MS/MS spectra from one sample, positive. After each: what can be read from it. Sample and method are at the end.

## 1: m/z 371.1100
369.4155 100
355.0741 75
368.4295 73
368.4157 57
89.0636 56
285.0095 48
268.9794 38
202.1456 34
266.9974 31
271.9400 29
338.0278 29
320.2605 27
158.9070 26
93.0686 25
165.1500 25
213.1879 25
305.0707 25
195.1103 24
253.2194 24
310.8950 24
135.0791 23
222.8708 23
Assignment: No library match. No formula scored well. Retention 978 s.

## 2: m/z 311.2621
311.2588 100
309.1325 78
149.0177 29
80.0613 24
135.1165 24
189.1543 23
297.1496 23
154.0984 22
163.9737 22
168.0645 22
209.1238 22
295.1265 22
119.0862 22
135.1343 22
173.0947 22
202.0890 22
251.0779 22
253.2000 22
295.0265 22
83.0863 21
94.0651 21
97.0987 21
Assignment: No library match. No formula scored well. Low-mass fragments fit 83.0863 C6H11+. Retention 920 s.

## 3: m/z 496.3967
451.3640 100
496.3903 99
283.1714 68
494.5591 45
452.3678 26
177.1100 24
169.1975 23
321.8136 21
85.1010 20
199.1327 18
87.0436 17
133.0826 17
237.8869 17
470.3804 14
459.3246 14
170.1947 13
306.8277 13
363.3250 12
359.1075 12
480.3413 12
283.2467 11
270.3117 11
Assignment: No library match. No formula scored well. Low-mass fragments fit 87.0436 C4H7O2+, 85.1010 C6H13+. Retention 915 s.

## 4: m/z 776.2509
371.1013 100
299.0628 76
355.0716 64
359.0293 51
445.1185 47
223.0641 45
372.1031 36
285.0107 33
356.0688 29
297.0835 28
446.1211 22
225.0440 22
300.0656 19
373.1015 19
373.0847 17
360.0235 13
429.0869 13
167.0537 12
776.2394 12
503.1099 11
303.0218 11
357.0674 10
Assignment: Likely siloxane background ion. Confidence 0.95. Retention 955 s.

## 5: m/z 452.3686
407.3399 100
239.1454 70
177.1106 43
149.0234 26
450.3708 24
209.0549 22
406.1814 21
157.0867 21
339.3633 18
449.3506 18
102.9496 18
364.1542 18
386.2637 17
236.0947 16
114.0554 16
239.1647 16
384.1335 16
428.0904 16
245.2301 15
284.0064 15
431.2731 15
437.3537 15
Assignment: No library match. No formula scored well. Retention 919 s.

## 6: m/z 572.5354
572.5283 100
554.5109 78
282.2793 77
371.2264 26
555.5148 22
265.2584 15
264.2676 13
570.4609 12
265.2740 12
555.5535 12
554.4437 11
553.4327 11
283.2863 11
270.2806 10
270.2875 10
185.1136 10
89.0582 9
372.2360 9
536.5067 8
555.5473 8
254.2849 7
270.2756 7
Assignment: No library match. No formula scored well. Losses from the precursor: 2 H2O to 536.5067. Low-mass fragments fit 89.0582 C4H9O2+. Retention 917 s.

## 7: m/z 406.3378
360.3236 100 C24H42NO+ loss of CH2O2
361.3251 32
195.1240 19
391.3464 14
360.3607 10
325.2753 10 C20H37O3+ loss of C5H7N
311.2579 10 C19H35O3+ loss of C6H9N
360.3853 8
252.1585 7 C14H22NO3+ loss of C11H22
81.0230 7
200.8635 7
236.9068 7
250.1764 7
324.8684 7
243.0774 7
111.0896 6
128.1046 6
149.0271 6
206.1042 6
353.2819 6 C25H37O+ loss of 2 H2O + NH3
239.0937 6
359.2456 6
Assignment: Best ion formula, uncertain: C25H44NO3+. A better scan would help confirm this. Confidence 0.81. Retention 944 s.

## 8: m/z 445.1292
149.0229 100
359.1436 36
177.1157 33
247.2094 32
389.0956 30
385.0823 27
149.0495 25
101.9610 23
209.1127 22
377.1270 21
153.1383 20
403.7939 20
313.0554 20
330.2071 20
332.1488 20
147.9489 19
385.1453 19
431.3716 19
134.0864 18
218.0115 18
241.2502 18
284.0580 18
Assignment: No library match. Ranked ion formulas (unconfirmed): C22H25N2O4S2+ (score 0.10, explains 73%). Retention 981 s.

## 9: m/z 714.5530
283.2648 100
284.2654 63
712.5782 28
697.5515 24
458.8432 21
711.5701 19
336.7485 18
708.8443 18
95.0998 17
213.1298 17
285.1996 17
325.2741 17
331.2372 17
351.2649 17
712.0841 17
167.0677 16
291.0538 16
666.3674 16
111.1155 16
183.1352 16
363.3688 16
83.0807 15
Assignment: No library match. No formula scored well. Low-mass fragments fit 111.1155 C8H15+. Retention 948 s.

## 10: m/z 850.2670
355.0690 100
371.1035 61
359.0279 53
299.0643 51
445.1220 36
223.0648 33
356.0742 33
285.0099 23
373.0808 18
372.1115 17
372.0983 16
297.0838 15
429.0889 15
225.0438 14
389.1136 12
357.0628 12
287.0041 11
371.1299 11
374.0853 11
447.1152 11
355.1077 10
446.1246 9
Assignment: Likely siloxane background ion. Confidence 0.95. Retention 1009 s.

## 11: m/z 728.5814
276.2694 100 C19H34N+
710.5538 58 C41H76NO8+ loss of H2O
548.5073 53 C35H66NO3+ loss of C6H12O6
711.5607 26
549.5042 25 C39H65O+ loss of C2H13NO8
530.4909 15 C35H64NO2+ loss of C6H14O7
277.2733 14
711.5834 14
259.2413 11 C19H31+
272.2643 10
96.0798 8 C6H10N+
712.5722 7
550.5017 7 C38H64NO+ loss of C3H14O8
294.2851 7
710.6014 7
368.3273 6
710.6268 6
368.3137 5 C22H42NO3+
711.6238 5
264.2658 4 C18H34N+
147.1165 4 C11H15+
278.2733 4
Assignment: Probably HexCer 35:2;O3, C41H77NO9, as [M+H]+. A better scan would help confirm this. Confidence 0.76. Retention 947 s.

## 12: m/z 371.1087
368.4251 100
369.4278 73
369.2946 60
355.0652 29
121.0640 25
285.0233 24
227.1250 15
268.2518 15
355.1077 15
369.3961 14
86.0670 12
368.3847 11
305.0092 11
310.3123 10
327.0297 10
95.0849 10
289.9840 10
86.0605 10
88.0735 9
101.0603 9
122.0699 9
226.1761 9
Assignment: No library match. No formula scored well. Low-mass fragments fit 86.0605 C4H8NO+. Retention 932 s.

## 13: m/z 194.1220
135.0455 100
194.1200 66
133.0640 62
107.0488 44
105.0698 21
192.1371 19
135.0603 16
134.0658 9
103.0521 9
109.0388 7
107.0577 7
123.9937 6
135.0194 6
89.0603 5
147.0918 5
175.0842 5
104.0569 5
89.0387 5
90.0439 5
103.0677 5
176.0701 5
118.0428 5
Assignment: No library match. No formula scored well. Losses from the precursor: C3H9N to 135.0455. Low-mass fragments fit 89.0603 C4H9O2+. Retention 915 s.

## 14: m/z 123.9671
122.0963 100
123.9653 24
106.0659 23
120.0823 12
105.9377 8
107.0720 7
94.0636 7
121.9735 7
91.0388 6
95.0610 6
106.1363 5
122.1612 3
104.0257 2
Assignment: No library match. No formula scored well. Retention 1014 s.

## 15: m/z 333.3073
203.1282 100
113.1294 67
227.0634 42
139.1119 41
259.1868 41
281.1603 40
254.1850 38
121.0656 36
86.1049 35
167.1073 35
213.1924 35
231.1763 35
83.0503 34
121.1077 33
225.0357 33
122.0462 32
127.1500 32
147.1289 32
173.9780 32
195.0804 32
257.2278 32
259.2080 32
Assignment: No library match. No formula scored well. Low-mass fragments fit 127.1500 C9H19+. Retention 919 s.

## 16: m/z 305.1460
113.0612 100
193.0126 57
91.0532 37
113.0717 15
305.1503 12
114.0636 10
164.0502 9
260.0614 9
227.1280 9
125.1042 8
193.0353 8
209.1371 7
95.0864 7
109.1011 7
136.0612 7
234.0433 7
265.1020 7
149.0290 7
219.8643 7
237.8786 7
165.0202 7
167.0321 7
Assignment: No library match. No formula scored well. Low-mass fragments fit 113.0717 C5H9N2O+, 95.0864 C7H11+. Retention 938 s.

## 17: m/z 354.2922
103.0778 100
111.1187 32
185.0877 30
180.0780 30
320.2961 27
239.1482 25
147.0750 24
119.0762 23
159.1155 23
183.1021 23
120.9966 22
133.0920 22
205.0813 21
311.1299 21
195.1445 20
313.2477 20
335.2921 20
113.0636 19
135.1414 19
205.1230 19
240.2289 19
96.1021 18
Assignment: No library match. No formula scored well. Low-mass fragments fit 147.0750 C5H11N2O3+, 111.1187 C8H15+. Retention 928 s.

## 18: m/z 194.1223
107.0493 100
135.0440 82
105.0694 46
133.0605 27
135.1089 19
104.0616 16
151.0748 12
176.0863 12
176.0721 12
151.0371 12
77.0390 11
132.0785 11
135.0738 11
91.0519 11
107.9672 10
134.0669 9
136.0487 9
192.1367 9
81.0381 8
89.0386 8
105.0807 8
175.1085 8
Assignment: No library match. No formula scored well. Retention 983 s.

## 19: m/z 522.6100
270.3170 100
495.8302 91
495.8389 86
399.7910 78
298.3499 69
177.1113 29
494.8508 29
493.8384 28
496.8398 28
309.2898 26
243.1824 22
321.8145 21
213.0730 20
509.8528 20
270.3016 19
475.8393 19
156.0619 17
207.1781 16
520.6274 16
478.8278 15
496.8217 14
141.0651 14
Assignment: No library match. No formula scored well. Retention 961 s.

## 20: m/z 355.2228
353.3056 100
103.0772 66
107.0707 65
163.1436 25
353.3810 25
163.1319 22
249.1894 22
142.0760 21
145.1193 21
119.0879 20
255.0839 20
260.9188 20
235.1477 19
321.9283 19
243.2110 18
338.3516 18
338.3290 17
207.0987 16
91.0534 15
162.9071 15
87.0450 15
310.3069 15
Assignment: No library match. No formula scored well. Low-mass fragments fit 163.1319 C8H19O3+, 103.0772 C5H11O2+, 87.0450 C4H7O2+. Retention 1006 s.

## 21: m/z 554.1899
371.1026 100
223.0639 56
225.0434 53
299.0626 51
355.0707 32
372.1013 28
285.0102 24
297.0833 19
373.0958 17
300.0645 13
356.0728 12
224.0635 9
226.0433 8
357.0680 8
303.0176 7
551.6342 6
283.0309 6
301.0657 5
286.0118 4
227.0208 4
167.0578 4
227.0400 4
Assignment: Likely siloxane background ion. Confidence 0.95. Retention 935 s.

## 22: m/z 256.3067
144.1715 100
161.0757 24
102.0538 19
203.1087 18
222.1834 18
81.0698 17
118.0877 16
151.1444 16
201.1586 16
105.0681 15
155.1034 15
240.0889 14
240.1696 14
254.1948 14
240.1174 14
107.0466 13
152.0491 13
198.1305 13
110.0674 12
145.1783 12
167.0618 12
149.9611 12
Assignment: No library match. No formula scored well. Retention 975 s.
